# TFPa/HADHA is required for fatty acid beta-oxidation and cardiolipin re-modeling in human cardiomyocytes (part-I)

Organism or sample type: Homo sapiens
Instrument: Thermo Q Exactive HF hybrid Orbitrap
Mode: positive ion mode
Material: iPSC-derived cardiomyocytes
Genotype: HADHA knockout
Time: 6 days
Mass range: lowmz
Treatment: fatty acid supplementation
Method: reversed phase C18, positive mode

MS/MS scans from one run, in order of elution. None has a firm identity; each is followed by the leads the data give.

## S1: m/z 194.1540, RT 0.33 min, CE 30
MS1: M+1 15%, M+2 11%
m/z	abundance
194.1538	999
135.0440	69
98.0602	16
The ion is C12H20NO+. This ion alone may not settle the call.

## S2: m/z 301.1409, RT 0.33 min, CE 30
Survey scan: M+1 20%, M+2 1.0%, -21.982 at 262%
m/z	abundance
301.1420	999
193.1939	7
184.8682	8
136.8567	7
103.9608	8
The ion is C16H22NaO4+. This ion alone may not settle the call.

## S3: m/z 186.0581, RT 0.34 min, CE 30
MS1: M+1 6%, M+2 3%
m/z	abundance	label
186.0580	999	C8H12NO2S+ (precursor)
168.0474	23	C8H10NOS+ (H2O lost)
106.0651	58	C7H8N+ (CH4O2S lost)
93.0574	12	C6H7N+•
Ion formula probably C8H12NO2S+. This spectrum alone may not be enough to confirm it. Estimated probability 0.73.

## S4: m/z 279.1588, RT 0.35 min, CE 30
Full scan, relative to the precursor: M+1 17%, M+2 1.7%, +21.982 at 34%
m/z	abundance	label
149.0233	999	C8H5O3+
80.9479	44
Likely formula C16H22O4 ([M+H]+, ion C16H23O4+). Estimated probability 0.77.
Possible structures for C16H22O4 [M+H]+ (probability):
  0.30 Dibutyl phthalate, CCCCOC(=O)c1ccccc1C(=O)OCCCC
  0.70 other

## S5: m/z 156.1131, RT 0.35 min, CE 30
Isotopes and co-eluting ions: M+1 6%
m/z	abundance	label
156.1134	152	C7H14N3O+ (precursor)
112.0760	56	C6H10NO+ (CH4N2 lost)
111.0917	999	C6H11N2+ (CH3NO lost)
84.0809	148	C5H10N+ (C2H4N2O lost)
Likely formula C7H13N3O ([M+H]+, ion C7H14N3O+). Class: Carboxylic acids and derivatives. Estimated probability 0.71.

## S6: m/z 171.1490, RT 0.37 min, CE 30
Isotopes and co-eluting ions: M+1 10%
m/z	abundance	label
171.1490	999	C9H19N2O+ (precursor)
123.9138	18
107.9391	17
89.0709	532	C3H9N2O+ (C6H10 lost)
83.0854	82	C6H11+ (C3H8N2O lost)
72.0444	310	C3H6NO+ (C6H13N lost)
Likely formula C9H18N2O ([M+H]+, ion C9H19N2O+). Estimated probability 0.90.
Possible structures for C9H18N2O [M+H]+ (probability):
  0.23 3-Cyclohexyl-1,1-dimethylurea, CN(C)C(=O)NC1CCCCC1
  0.77 other

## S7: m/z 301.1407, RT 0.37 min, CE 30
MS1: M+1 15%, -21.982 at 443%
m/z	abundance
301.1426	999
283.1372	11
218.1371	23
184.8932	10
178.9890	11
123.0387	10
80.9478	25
The ion is C16H22NaO4+. This ion alone may not settle the call.

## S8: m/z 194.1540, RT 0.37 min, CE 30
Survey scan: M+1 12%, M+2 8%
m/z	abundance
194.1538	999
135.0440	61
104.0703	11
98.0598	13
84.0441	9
The ion is C12H20NO+. This ion alone may not settle the call.

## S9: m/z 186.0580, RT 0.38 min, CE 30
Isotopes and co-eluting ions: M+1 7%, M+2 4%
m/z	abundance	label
186.0580	999	C8H12NO2S+ (precursor)
168.0476	21	C8H10NOS+ (H2O lost)
106.0651	56	C7H8N+ (CH4O2S lost)
93.0574	11	C6H7N+•
Ion formula probably C8H12NO2S+. This spectrum alone may not be enough to confirm it. Estimated probability 0.64.

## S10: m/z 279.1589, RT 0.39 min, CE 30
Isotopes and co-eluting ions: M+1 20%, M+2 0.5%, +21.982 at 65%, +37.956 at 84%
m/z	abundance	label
149.0233	999	C8H5O3+
Likely formula C16H22O4 ([M+H]+, ion C16H23O4+). Class: Benzene and substituted derivatives. Estimated probability 0.77.
Possible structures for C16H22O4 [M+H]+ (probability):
  0.44 Dibutyl phthalate, CCCCOC(=O)c1ccccc1C(=O)OCCCC
  0.10 Diisobutyl phthalate, CC(C)COC(=O)c1ccccc1C(=O)OCC(C)C
  0.08 Octyl hydrogen phthalate, CCCCCCCCOC(=O)c1ccccc1C(=O)O
  0.38 other

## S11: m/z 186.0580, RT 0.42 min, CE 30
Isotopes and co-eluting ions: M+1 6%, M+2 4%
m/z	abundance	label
186.0580	999	C8H12NO2S+ (precursor)
168.0476	19	C8H10NOS+ (H2O lost)
106.0651	66	C7H8N+ (CH4O2S lost)
93.0573	11	C6H7N+•
Ion formula probably C8H12NO2S+. This spectrum alone may not be enough to confirm it. Estimated probability 0.58.

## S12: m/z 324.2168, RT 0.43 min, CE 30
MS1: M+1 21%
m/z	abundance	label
280.1515	50
270.0941	59
219.0103	114
210.0502	57
205.0840	86
149.0235	999	C8H5O3+
103.9062	50
70.9026	51
Likely formula C18H26O4 ([M+NH4]+, ion C18H30NO4+). Estimated probability 0.70.

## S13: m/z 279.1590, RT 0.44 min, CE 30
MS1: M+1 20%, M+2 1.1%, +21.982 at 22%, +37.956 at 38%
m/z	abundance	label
206.1178	46
149.0233	999	C8H5O3+
123.1168	33
[M+H]+ of C16H22O4; a weak lead is Dibutyl phthalate, CCCCOC(=O)c1ccccc1C(=O)OCCCC or something close to it. Class: Benzene and substituted derivatives. Estimated probability 0.50.
Possible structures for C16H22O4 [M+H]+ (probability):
  0.50 Dibutyl phthalate, CCCCOC(=O)c1ccccc1C(=O)OCCCC
  0.17 Diisobutyl phthalate, CC(C)COC(=O)c1ccccc1C(=O)OCC(C)C
  0.33 other

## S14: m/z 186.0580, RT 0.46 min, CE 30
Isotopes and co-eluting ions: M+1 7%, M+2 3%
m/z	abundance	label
186.0580	999	C8H12NO2S+ (precursor)
169.1224	5
168.0475	24	C8H10NOS+ (H2O lost)
151.1117	5
133.1010	13
123.1169	26
106.0651	60	C7H8N+ (CH4O2S lost)
93.0574	11	C6H7N+•
85.0646	7	C5H9O+
83.0854	6	C6H11+
81.0699	21	C6H9+
Ion formula probably C8H12NO2S+. This spectrum alone may not be enough to confirm it. Estimated probability 0.59.

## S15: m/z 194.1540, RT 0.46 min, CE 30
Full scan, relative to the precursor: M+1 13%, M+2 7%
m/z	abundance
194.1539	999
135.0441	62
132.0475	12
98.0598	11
The ion is C12H20NO+. This ion alone may not settle the call.

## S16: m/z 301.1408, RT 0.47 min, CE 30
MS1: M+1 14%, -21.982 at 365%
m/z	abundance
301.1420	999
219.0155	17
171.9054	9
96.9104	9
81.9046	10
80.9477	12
The ion is C16H22NaO4+. This ion alone may not settle the call.
